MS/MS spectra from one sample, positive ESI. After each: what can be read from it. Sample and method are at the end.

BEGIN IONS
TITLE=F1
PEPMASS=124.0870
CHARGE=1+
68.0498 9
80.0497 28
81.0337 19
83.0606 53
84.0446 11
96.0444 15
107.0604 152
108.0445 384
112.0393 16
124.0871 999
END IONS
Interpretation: C6H10N3+; most likely C6H9N3 as [M+H]+. No structure assigned. It comes off at 413 s.

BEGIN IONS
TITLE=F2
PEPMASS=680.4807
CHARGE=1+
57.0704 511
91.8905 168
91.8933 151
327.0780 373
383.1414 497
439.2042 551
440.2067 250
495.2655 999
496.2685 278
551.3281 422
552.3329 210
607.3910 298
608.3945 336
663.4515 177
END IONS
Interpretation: [M+NH4]+ of C42H63O4P; a weak lead is Tris(2,4-di-tert-butylphenyl)phosphate, CC(C)(C)c1ccc(OP(=O)(Oc2ccc(C(C)(C)C)cc2C(C)(C)C)Oc2ccc(C(C)(C)C)cc2C(C)(C)C)c(C(C)(C)C)c1 or something close to it. Likely class: Organic phosphoric acids and derivatives. Confidence 0.69. It comes off at 418 s.
Peaks:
- 607.3910 = C38H56O4P+ (loss of C4H11N)
- 551.3281 = C34H48O4P+
- 495.2655 = C30H40O4P+
- 439.2042 = C26H32O4P+
- 383.1414 = C22H24O4P+
- 327.0780 = C18H16O4P+
- 57.0704 = C4H9+
Candidates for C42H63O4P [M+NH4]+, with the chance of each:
- 35% Tris(2,4-di-tert-butylphenyl)phosphate, CC(C)(C)c1ccc(OP(=O)(Oc2ccc(C(C)(C)C)cc2C(C)(C)C)Oc2ccc(C(C)(C)C)cc2C(C)(C)C)c(C(C)(C)C)c1
- 65% other

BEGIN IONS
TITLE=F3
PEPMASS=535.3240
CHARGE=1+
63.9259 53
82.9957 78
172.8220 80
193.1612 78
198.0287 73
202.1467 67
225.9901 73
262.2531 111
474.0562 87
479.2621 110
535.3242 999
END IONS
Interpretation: Ion formula probably C28H48NaO8+. Another ion of the same compound would help confirm this. It comes off at 417 s.

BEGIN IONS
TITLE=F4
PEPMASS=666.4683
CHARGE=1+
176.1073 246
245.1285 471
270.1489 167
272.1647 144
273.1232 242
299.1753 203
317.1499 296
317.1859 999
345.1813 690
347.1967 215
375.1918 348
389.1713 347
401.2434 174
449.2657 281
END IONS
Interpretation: Ion formula probably C36H64N3O8+. Confidence 0.63. It comes off at 407 s.
Peaks:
- 449.2657 = C24H37N2O6+
- 347.1967 = C19H27N2O4+
- 345.1813 = C19H25N2O4+
- 317.1859 = C18H25N2O3+
- 317.1499 = C17H21N2O4+
- 299.1753 = C18H23N2O2+
- 273.1232 = C15H17N2O3+
- 272.1647 = C17H22NO2+
- 270.1489 = C17H20NO2+
- 245.1285 = C14H17N2O2+
- 176.1073 = C11H14NO+

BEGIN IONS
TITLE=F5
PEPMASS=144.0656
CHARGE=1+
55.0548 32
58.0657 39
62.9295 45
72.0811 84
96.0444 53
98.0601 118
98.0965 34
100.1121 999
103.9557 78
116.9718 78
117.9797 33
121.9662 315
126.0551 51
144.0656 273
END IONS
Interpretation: Ion formula probably C6H10NO3+. Another ion of the same compound would help confirm this. Much of the strong signal is not assigned to this ion. It comes off at 388 s.

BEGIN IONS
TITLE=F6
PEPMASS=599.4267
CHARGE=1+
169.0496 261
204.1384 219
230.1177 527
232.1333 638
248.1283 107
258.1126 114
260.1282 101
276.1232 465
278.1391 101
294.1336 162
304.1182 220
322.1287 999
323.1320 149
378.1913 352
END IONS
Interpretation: Ion formula probably C32H59N2O8+. Another ion of the same compound would help confirm this. Confidence 0.58. It comes off at 409 s.
Peaks:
- 322.1287 = C16H20NO6+
- 304.1182 = C16H18NO5+
- 294.1336 = C15H20NO5+
- 278.1391 = C15H20NO4+
- 276.1232 = C15H18NO4+
- 260.1282 = C15H18NO3+
- 258.1126 = C15H16NO3+
- 248.1283 = C14H18NO3+
- 232.1333 = C14H18NO2+
- 230.1177 = C14H16NO2+
- 204.1384 = C13H18NO+
- 169.0496 = C8H9O4+

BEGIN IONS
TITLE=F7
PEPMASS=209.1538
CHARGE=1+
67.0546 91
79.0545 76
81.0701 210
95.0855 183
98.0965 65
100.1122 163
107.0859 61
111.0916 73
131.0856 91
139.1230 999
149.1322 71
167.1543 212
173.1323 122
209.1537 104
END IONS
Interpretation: Ion formula C13H21O2+; adduct and structure open. Much of the strong signal is not assigned to this ion. It comes off at 404 s.

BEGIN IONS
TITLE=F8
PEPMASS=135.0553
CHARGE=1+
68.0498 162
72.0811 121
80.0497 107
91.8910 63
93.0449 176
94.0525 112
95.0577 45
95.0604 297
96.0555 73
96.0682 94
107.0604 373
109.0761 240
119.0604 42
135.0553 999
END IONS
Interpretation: C7H7N2O+; most likely C7H6N2O as [M+H]+. No structure assigned. Confidence 0.89. It comes off at 424 s.
Peaks:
- 135.0553 = C7H7N2O+ (precursor)
- 107.0604 = C6H7N2+ (loss of CO)
- 94.0525 = C5H6N2+•
- 93.0449 = C5H5N2+ (loss of C2H2O)
- 80.0497 = C5H6N+ (loss of C2HNO)
- 68.0498 = C4H6N+ (loss of C3HNO)
Candidates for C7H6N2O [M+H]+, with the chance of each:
- 6% 1,3-dihydropyrrolo[3,4-b]pyridin-2-one, O=C1CC=C2C=NC=C2N1
- 4% 6H-pyrrolo[1,2-a]pyrimidin-7-one, O=C1C=C2N=CC=CN2C1
- 90% other

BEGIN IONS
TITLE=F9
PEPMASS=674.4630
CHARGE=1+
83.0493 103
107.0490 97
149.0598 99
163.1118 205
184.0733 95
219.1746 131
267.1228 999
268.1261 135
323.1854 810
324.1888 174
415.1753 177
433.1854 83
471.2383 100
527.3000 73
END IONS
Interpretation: [M+NH4]+ of C39H60O8, probably CC(C)(C)c1cc(CCC(=O)OCC(CO)(CO)COC(=O)CCc2cc(C(C)(C)C)c(O)c(C(C)(C)C)c2)cc(C(C)(C)C)c1O. Likely class: Benzene and substituted derivatives. Confidence 0.75. It comes off at 388 s.
Peaks:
- 433.1854 = C23H29O8+
- 323.1854 = C18H27O5+
- 267.1228 = C14H19O5+
- 219.1746 = C15H23O+ (piece *Cc1cc(C(C)(C)C)c(O)c(C(C)(C)C)c1)
- 163.1118 = C11H15O+
- 149.0598 = C9H9O2+
- 107.0490 = C7H7O+ hydroxybenzyl
- 83.0493 = C5H7O+
Candidates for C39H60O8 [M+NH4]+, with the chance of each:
- 75% CC(C)(C)c1cc(CCC(=O)OCC(CO)(CO)COC(=O)CCc2cc(C(C)(C)C)c(O)c(C(C)(C)C)c2)cc(C(C)(C)C)c1O
- 25% other

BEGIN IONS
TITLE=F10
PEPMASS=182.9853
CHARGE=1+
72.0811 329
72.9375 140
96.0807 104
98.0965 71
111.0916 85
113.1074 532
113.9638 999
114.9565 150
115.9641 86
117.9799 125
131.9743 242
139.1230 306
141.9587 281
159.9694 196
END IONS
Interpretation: Likely inorganic or metal-containing ion. Confidence 0.80. It comes off at 400 s.

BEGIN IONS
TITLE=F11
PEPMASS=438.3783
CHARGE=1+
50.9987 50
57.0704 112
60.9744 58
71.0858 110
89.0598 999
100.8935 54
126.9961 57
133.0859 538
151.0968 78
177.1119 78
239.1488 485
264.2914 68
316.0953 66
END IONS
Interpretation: C23H52NO6+; most likely C23H48O6 as [M+NH4]+. No structure assigned. Likely class: Organooxygen compounds. Confidence 0.88. It comes off at 422 s.
Peaks:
- 239.1488 = C10H23O6+
- 151.0968 = C6H15O4+
- 71.0858 = C5H11+
- 57.0704 = C4H9+
Candidates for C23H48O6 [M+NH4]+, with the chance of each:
- 13% 2-[2-[2-[2-(2-tridecoxyethoxy)ethoxy]ethoxy]ethoxy]ethanol, CCCCCCCCCCCCCOCCOCCOCCOCCOCCO
- 8% CCCCCCCCCCCC(C)OCCOCCOCCOCCOCCO (in silico)
- 3% CCCCCCCC(CCCCC)OCCOCCOCCOCCOCCO
- 76% other

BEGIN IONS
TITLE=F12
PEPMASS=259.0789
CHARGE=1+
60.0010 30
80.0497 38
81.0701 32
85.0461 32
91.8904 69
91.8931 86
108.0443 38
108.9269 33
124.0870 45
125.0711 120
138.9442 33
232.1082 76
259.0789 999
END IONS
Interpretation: Ion formula C9H16NaO7+; adduct and structure open. Another ion of the same compound would help confirm this. It comes off at 414 s.

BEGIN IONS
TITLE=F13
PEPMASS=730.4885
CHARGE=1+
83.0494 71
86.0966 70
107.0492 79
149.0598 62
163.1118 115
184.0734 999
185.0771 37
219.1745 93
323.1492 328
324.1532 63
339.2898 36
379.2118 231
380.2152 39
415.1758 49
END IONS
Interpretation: By mass alone: 163.1118 C11H15O+, 107.0492 C7H7O+, 86.0966 C5H12N+, 83.0494 C5H7O+. It comes off at 413 s.

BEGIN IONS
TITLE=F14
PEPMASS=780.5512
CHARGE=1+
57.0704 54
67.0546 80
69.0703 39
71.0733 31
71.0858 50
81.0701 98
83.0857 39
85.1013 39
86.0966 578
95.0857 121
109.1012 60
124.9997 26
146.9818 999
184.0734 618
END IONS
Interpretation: Ion formula probably C44H79NO8P+. Likely class: Glycerophospholipids. Confidence 0.69. It comes off at 412 s.
Peaks:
- 184.0734 = C5H15NO4P+
- 109.1012 = C8H13+
- 95.0857 = C7H11+
- 86.0966 = C5H12N+
- 81.0701 = C6H9+
- 71.0858 = C5H11+
- 67.0546 = C5H7+
- 57.0704 = C4H9+

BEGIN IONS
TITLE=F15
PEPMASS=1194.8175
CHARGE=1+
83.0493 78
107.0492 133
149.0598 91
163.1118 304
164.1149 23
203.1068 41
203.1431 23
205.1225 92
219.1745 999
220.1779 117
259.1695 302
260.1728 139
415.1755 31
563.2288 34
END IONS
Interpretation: [M+NH4]+ of C73H108O12, probably Antioxidant 1010, CC(C)(C)c1cc(CCC(=O)OCC(COC(=O)CCc2cc(C(C)(C)C)c(O)c(C(C)(C)C)c2)(COC(=O)CCc2cc(C(C)(C)C)c(O)c(C(C)(C)C)c2)COC(=O)CCc2cc(C(C)(C)C)c(O)c(C(C)(C)C)c2)cc(C(C)(C)C)c1O. Confidence 0.73. It comes off at 424 s.
Peaks:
- 259.1695 = C17H23O2+
- 219.1745 = C15H23O+ (piece *Cc1cc(C(C)(C)C)c(O)c(C(C)(C)C)c1)
- 205.1225 = C13H17O2+
- 203.1068 = C13H15O2+
- 163.1118 = C11H15O+
- 149.0598 = C9H9O2+
- 107.0492 = C7H7O+ hydroxybenzyl
- 83.0493 = C5H7O+
Candidates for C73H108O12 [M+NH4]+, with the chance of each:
- 73% Antioxidant 1010, CC(C)(C)c1cc(CCC(=O)OCC(COC(=O)CCc2cc(C(C)(C)C)c(O)c(C(C)(C)C)c2)(COC(=O)CCc2cc(C(C)(C)C)c(O)c(C(C)(C)C)c2)COC(=O)CCc2cc(C(C)(C)C)c(O)c(C(C)(C)C)c2)cc(C(C)(C)C)c1O
- 27% other

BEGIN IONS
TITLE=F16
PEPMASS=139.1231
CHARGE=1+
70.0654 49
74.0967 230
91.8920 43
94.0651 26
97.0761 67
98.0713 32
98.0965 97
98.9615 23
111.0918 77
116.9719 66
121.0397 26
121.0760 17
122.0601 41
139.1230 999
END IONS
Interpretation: Ion formula probably C8H15N2+. Confidence 0.88. It comes off at 399 s.
Peaks:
- 139.1230 = C8H15N2+ (precursor)
- 111.0918 = C6H11N2+ (loss of C2H4)
- 98.0965 = C6H12N+ (loss of C2H3N)
- 97.0761 = C5H9N2+ (loss of C3H6)
- 94.0651 = C6H8N+ (loss of C2H7N)
- 74.0967 = C4H12N+ (loss of C4H3N)
- 70.0654 = C4H8N+ (loss of C4H7N)

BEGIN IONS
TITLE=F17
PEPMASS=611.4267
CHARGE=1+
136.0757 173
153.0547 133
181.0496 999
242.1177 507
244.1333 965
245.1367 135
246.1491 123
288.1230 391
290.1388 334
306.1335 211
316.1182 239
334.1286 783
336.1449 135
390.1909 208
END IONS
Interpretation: By mass alone: 153.0547 C8H9O3+, 136.0757 C8H10NO+. Commonly read as 136.0757 (tyrosine immonium), though other structures fit. It comes off at 416 s.

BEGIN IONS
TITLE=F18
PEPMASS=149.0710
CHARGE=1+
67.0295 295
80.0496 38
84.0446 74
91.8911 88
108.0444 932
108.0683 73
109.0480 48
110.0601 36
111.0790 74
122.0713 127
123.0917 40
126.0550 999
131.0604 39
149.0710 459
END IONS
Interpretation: Ion formula C8H9N2O+; adduct and structure open. Confidence 0.99. It comes off at 415 s.
Peaks:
- 149.0710 = C8H9N2O+ (precursor)
- 108.0444 = C6H6NO+ (loss of C2H3N)
- 84.0446 = C4H6NO+ (loss of C4H3N)
- 67.0295 = C3H3N2+ (loss of C5H6O)

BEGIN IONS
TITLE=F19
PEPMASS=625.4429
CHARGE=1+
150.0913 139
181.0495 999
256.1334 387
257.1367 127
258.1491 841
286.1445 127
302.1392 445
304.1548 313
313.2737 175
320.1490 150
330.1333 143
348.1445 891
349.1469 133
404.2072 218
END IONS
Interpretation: By mass alone: 150.0913 C9H12NO+. It comes off at 421 s.

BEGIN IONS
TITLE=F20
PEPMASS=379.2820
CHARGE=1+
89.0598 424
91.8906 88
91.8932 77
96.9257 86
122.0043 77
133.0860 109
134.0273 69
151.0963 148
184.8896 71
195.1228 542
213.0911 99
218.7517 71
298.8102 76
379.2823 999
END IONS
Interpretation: Ion formula C21H40NaO4+; adduct and structure open. A better scan would help confirm this. It comes off at 390 s.

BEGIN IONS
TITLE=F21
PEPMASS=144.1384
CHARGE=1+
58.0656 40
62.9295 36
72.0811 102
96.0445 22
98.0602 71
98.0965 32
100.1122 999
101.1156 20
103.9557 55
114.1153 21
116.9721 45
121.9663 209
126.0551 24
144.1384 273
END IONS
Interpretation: C8H18NO+; most likely C8H17NO as [M+H]+. No structure assigned. Confidence 0.72. It comes off at 394 s.
Peaks:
- 144.1384 = C8H18NO+ (precursor)
- 100.1122 = C6H14N+ (loss of C2H4O)
- 72.0811 = C4H10N+ (loss of C4H8O)

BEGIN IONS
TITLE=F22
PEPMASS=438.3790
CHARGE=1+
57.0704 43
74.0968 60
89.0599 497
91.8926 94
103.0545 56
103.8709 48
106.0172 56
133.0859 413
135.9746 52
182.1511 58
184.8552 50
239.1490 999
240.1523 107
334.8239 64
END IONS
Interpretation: C23H52NO6+; most likely C23H48O6 as [M+NH4]+. No structure assigned. Likely class: Organooxygen compounds. Confidence 0.86. It comes off at 399 s.
Peaks:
- 239.1490 = C10H23O6+
- 103.0545 = C8H7+
- 57.0704 = C4H9+
Candidates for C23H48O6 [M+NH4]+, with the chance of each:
- 13% 2-[2-[2-[2-(2-tridecoxyethoxy)ethoxy]ethoxy]ethoxy]ethanol, CCCCCCCCCCCCCOCCOCCOCCOCCOCCO
- 8% CCCCCCCCCCCC(C)OCCOCCOCCOCCOCCO (in silico)
- 3% CCCCCCCC(CCCCC)OCCOCCOCCOCCOCCO
- 76% other

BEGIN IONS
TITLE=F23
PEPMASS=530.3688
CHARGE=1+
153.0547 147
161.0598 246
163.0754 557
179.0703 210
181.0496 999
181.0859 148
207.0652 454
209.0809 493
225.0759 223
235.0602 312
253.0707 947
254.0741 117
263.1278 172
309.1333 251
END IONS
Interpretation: C28H52NO8+; most likely C28H48O8 as [M+NH4]+. No structure assigned. Confidence 0.88. It comes off at 416 s.
Peaks:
- 263.1278 = C15H19O4+
- 253.0707 = C12H13O6+
- 235.0602 = C12H11O5+
- 225.0759 = C11H13O5+
- 209.0809 = C11H13O4+
- 207.0652 = C11H11O4+
- 181.0859 = C10H13O3+
- 181.0496 = C9H9O4+
- 179.0703 = C10H11O3+
- 163.0754 = C10H11O2+
- 161.0598 = C10H9O2+
- 153.0547 = C8H9O3+

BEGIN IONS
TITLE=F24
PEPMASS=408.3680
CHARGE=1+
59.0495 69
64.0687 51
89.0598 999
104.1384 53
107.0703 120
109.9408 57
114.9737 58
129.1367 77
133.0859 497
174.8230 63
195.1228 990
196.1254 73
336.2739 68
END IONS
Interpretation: [M+NH4]+ of C22H46O5; a weak lead is 2-[2-[2-(2-tetradecoxyethoxy)ethoxy]ethoxy]ethanol, CCCCCCCCCCCCCCOCCOCCOCCOCCO or something close to it. Likely class: Organooxygen compounds. Confidence 0.62. It comes off at 423 s.
Peaks:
- 336.2739 = C17H38NO5+ (loss of C5H12)
- 195.1228 = C8H19O5+
- 107.0703 = C4H11O3+
- 59.0495 = C3H7O+
Candidates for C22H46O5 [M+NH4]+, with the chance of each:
- 62% 2-[2-[2-(2-tetradecoxyethoxy)ethoxy]ethoxy]ethanol, CCCCCCCCCCCCCCOCCOCCOCCOCCO
- 38% other

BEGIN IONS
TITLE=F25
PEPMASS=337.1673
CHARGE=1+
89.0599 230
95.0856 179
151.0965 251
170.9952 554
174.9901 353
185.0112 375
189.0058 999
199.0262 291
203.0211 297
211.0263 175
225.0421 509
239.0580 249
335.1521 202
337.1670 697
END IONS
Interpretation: Likely metal adduct ion. Confidence 0.88. It comes off at 390 s.

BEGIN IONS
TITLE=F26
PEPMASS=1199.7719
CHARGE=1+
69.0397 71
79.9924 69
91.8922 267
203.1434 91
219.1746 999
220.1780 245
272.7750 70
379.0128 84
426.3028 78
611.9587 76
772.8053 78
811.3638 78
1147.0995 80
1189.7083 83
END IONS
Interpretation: [M+Na]+ of C73H108O12, probably Antioxidant 1010, CC(C)(C)c1cc(CCC(=O)OCC(COC(=O)CCc2cc(C(C)(C)C)c(O)c(C(C)(C)C)c2)(COC(=O)CCc2cc(C(C)(C)C)c(O)c(C(C)(C)C)c2)COC(=O)CCc2cc(C(C)(C)C)c(O)c(C(C)(C)C)c2)cc(C(C)(C)C)c1O. A better scan would help confirm this. Confidence 0.89. It comes off at 389 s.
Peaks:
- 219.1746 = C15H23O+ (piece *Cc1cc(C(C)(C)C)c(O)c(C(C)(C)C)c1)
- 203.1434 = C14H19O+
Candidates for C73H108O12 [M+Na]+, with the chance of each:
- 89% Antioxidant 1010, CC(C)(C)c1cc(CCC(=O)OCC(COC(=O)CCc2cc(C(C)(C)C)c(O)c(C(C)(C)C)c2)(COC(=O)CCc2cc(C(C)(C)C)c(O)c(C(C)(C)C)c2)COC(=O)CCc2cc(C(C)(C)C)c(O)c(C(C)(C)C)c2)cc(C(C)(C)C)c1O
- 11% other

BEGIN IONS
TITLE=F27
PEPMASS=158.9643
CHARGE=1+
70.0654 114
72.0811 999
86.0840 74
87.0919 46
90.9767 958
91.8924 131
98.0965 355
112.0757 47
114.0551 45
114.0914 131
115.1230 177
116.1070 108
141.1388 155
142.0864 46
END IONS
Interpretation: Likely inorganic or metal-containing ion. A better scan would help confirm this. Confidence 0.78. It comes off at 393 s.

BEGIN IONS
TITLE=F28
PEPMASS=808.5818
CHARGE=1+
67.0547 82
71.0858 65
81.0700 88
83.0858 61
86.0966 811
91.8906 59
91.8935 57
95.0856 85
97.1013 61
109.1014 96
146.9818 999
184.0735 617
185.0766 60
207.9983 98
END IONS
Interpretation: Ion formula probably C44H84NNaO8P+. Confidence 0.52. It comes off at 410 s.
Peaks:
- 207.9983 = C3H8NNaO6P+
- 146.9818 = C2H5NaO4P+
- 109.1014 = C8H13+
- 97.1013 = C7H13+
- 95.0856 = C7H11+
- 86.0966 = C5H12N+
- 83.0858 = C6H11+
- 81.0700 = C6H9+
- 71.0858 = C5H11+
- 67.0547 = C5H7+

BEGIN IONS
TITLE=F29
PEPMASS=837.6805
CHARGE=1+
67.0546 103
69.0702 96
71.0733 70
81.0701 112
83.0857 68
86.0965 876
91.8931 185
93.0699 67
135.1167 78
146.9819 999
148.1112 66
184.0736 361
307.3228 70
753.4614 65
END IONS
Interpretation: By mass alone: 135.1167 C10H15+, 93.0699 C7H9+, 86.0965 C5H12N+, 83.0857 C6H11+, 81.0701 C6H9+, 69.0702 C5H9+, 67.0546 C5H7+. It comes off at 410 s.

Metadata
Source: Homo sapiens
Mass spectrometer: Q Exactive
Study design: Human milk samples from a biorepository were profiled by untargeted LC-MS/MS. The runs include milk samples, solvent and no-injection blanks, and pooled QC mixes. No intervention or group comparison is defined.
This injection: material: human milk
